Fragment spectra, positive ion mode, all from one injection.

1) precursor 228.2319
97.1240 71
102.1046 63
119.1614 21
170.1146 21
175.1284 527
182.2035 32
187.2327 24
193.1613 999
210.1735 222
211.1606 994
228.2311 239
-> Tentative composition C14H30NO+. This scan alone may not settle the call. Some main peaks are unassigned, so the spectrum may be mixed. Observed at 10.5 min.

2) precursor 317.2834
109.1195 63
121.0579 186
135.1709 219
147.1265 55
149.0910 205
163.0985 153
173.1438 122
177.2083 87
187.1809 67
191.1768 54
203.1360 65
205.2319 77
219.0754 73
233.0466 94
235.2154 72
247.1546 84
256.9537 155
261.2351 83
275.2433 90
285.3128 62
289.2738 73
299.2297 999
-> The ion is C22H37O+. This scan alone may not settle the call. Some main peaks are unassigned, so the spectrum may be mixed. Observed at 10.7 min.

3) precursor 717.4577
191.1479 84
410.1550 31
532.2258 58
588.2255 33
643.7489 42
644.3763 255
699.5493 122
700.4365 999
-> Tentative composition C42H61N4O6+. This scan alone may not settle the call. Observed at 10.7 min.

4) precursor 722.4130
213.1011 29
532.2932 999 C33H39N3NaO2+
533.2742 130 C30H40NNaO6+•
705.4804 26
-> [M+Na]+ of C42H57N3O6; best candidate, uncertain: Antioxidant TH-1790, Cc1cc(C(C)(C)C)c(O)c(C)c1Cn1c(=O)n(Cc2c(C)cc(C(C)(C)C)c(O)c2C)c(=O)n(Cc2c(C)cc(C(C)(C)C)c(O)c2C)c1=O. Class: Benzene and substituted derivatives. This scan alone may not settle the call. Estimated probability 0.53. Observed at 10.8 min.
Chance of each structure for C42H57N3O6 [M+Na]+: Antioxidant TH-1790, Cc1cc(C(C)(C)C)c(O)c(C)c1Cn1c(=O)n(Cc2c(C)cc(C(C)(C)C)c(O)c2C)c(=O)n(Cc2c(C)cc(C(C)(C)C)c(O)c2C)c1=O 0.53 | CCc1cc(Cn2c(=O)n(Cc3cc(CC)c(O)c(C(C)(C)C)c3)c(=O)n(Cc3cc(CC)c(O)c(C(C)(C)C)c3)c2=O)cc(C(C)(C)C)c1O 0.03 | CC(C)c1cc(Cn2c(=O)n(Cc3cc(C(C)C)c(O)c(C(C)C)c3)c(=O)n(Cc3cc(C(C)C)c(O)c(C(C)C)c3)c2=O)cc(C(C)C)c1O 0.03 | none of these 0.41

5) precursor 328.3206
95.0852 103 C7H11+
97.1009 58 C7H13+
109.1011 81 C8H13+
111.1167 32
123.1168 51 C9H15+
137.1324 24
215.0704 36
267.2684 54 C18H35O+ (loss of C2H7NO)
310.3104 279 C20H40NO+ (loss of H2O)
311.2943 943 C20H39O2+ (loss of NH3)
328.3209 999 C20H42NO2+ (precursor)
-> [M+H]+ of C20H41NO2; probably NAE 18:0, CCCCCCCCCCCCCCCCCC(=O)NCCO or a near isomer. Class: Organonitrogen compounds. Estimated probability 0.70. Observed at 10.8 min.
Chance of each structure for C20H41NO2 [M+H]+: NAE 18:0, CCCCCCCCCCCCCCCCCC(=O)NCCO 0.70 | none of these 0.30

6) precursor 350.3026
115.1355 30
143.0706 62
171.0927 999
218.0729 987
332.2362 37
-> Tentative composition C20H41NNaO2+. Another ion of the same compound would help confirm this. Observed at 10.9 min.

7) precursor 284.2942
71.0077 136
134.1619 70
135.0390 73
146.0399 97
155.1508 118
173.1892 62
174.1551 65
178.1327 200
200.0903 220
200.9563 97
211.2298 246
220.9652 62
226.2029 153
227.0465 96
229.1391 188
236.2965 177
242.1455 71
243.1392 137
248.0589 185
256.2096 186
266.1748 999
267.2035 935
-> Tentative composition C18H38NO+. Observed at 11.0 min.

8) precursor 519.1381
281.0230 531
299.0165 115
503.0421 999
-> Reads as siloxane background ion. This scan alone may not settle the call. Estimated probability 0.93. Observed at 11.2 min.

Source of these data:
Instrument: LTQ Velos ETD
Method: lipidomics LC-MS/MS positive mode
Run type: pooled QC
Study: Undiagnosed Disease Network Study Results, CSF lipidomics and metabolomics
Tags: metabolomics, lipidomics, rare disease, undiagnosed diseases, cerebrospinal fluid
